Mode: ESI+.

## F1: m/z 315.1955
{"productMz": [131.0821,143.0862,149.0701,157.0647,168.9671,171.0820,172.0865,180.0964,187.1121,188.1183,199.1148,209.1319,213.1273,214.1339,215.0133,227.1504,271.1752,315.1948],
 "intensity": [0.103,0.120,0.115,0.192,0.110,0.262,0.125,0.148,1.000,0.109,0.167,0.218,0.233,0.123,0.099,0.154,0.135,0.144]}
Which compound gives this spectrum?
[M+H]+ of C20H26O3; a weak lead is CC(C)c1ccc2c(c1)C(=O)CC1C(C)(C(=O)O)CCCC21C or something close to it. Estimated probability 0.58. Observed at 386 s.
Ranked candidates for C20H26O3 [M+H]+: CC(C)c1ccc2c(c1)C(=O)CC1C(C)(C(=O)O)CCCC21C 43% | something else 57%
Peak assignments: m/z 143.0862 C11H11+ loss of C9H16O3 | m/z 157.0647 C11H9O+ loss of C9H18O2 | m/z 171.0820 C12H11O+ loss of C8H16O2 | m/z 187.1121 C13H15O+ loss of C7H12O2 | m/z 209.1319 C16H17+ loss of C4H10O3 | m/z 213.1273 C15H17O+ loss of C5H10O2 | m/z 315.1948 precursor

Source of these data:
Species: Bacillus subtilis with Zea mays
Instrument: maXis
Preparation in this study: Rhizosphere extracted with 80% methanol; maXis QTOF, C18 column, positive mode, 5 µL injection.
Treatment: Bacillus subtilis inoculation
Method: C18 column, positive mode, maXis
Extract: 80% methanol
Material: maize rhizosphere
Dataset: 2015 10 05 BacilliInteractions
